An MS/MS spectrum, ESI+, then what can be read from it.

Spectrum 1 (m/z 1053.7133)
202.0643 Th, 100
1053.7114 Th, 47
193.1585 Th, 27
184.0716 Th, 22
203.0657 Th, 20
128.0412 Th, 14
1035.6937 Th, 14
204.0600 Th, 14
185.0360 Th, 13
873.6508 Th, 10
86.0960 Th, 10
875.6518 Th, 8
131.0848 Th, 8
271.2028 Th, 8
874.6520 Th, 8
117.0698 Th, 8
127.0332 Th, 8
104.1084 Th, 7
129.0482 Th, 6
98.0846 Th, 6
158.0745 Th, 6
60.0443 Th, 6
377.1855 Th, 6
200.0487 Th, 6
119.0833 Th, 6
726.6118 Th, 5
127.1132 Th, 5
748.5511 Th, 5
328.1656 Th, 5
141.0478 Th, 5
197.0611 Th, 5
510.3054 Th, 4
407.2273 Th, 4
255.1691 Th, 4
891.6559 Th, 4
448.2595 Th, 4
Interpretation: Neutral losses: C6H12O6 to 873.6508. By mass alone: 131.0848 C10H11+, 117.0698 C9H9+, 86.0960 C5H12N+, 60.0443 C2H6NO+. No formula scored well. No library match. It comes off at 6.0 min.

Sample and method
Source: Tunicata
Mass spectrometer: 6545 Q-TOF LC/MS
Preparation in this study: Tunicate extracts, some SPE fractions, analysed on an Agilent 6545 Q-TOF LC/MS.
Method: Agilent 6545 Q-TOF LC/MS
Material: tunicate
Data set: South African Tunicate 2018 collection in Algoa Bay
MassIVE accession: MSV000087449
